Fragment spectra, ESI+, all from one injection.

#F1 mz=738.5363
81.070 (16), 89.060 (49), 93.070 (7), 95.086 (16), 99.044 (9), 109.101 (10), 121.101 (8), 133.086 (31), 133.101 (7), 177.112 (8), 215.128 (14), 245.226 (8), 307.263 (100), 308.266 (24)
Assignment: Main product ions: 307.263 C20H35O2+, 133.086 C6H13O3+, 89.060 C4H9O2+. [M+NH4]+ of C38H72O12; a weak lead is CCCCCC=CCC=CCCCCCCCC(=O)OCCOCCOCCOCCOCCOCCOCCOCCOCCOCCO or something close to it. Estimated probability 0.67. Observed at 5.7 min.
Candidates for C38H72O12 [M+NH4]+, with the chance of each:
CCCCCC=CCC=CCCCCCCCC(=O)OCCOCCOCCOCCOCCOCCOCCOCCOCCOCCO: 67%
not listed: 33%

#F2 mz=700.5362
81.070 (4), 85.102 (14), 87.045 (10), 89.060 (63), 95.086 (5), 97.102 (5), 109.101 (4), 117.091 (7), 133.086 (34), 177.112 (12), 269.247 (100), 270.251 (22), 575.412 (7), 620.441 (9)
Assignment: Formula candidates: C39H74NO9+ (88% of fragment height). The first would be C39H73NO9 as [M+H]+. If C39H74NO9+: main product ions: 269.247 C17H33O2+, 117.091 C6H13O2+, 87.045 C4H7O2+, 85.102 C6H13+. Observed at 5.8 min.

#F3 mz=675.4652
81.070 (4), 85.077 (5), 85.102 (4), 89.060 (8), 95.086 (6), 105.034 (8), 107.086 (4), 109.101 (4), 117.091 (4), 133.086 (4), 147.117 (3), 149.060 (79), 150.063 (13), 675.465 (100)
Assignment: [M+Na]+ of C34H68O11; a weak lead is CCCCCCCCCCCCCCCC(=O)OCCOCCOCCOCCOCCOCCOCCOCCOCCO or something close to it. Another ion of the same compound would help confirm this. Estimated probability 0.61. Observed at 5.9 min.

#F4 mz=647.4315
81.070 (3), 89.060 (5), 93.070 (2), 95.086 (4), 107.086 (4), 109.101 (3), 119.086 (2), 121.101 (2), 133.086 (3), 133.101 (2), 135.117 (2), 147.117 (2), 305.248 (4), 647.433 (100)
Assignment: Ion formula probably C32H64NaO11+. Another ion of the same compound would help confirm this. Estimated probability 0.52. Observed at 5.6 min.

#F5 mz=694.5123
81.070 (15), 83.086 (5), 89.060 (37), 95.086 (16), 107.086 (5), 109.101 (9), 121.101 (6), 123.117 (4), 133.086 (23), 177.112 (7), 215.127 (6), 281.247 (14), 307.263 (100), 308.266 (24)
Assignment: Ion C36H72NO11+, likely [M+NH4]+ of C36H68O11; structure open. A better scan would help confirm this. Estimated probability 0.81. Observed at 5.7 min.
Candidates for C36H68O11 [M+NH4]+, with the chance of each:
CCCCCC=CCC=CCCCCCCCC(=O)OCCOCCOCCOCCOCCOCCOCCOCCOCCO (in silico): 18%
not listed: 82%

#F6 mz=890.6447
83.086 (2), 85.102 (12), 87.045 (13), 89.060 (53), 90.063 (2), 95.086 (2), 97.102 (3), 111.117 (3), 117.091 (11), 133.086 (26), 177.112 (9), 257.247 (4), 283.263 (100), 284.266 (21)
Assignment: Main product ions: 283.263 C18H35O2+, 89.060 C4H9O2+. Likely CCCCCCCCCCCCCCCC(=O)OCCOCCOCCOCCOCCOCCOCCOCCOCCOCCOCCOCCOCCOCCO or a close isomer (C44H88O16, [M+NH4]+). Estimated probability 0.72. Observed at 5.8 min.
Candidates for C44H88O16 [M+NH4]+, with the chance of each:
CCCCCCCCCCCCCCCC(=O)OCCOCCOCCOCCOCCOCCOCCOCCOCCOCCOCCOCCOCCOCCO: 72%
not listed: 28%

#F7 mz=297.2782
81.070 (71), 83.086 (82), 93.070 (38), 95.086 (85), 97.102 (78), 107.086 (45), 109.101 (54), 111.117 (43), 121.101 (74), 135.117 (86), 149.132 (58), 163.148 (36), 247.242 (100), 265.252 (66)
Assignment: Neutral losses: CH4O to 265.252. Main product ions: 247.242 C18H31+, 135.117 C10H15+, 95.086 C7H11+. Ion C19H37O2+, likely [M+H]+ of C19H36O2; structure open. Estimated probability 0.84. Observed at 5.8 min.

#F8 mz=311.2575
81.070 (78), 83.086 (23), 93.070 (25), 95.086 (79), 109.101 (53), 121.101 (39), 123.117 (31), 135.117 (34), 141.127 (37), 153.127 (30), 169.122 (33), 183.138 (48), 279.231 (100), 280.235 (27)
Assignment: Neutral losses: CH4O to 279.231. Fragments: 279.231 C18H31O2+, 183.138 C11H19O2+, 121.101 C9H13+, 109.101 C8H13+, 95.086 C7H11+, 81.070 C6H9+. Likely the lipid FA 18:2;O methyl ester (C19H34O3, [M+H]+). Estimated probability 0.81. Observed at 5.7 min.

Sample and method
Organism: Homo sapiens
MS platform: Q Exactive
Material: skin swab
Study: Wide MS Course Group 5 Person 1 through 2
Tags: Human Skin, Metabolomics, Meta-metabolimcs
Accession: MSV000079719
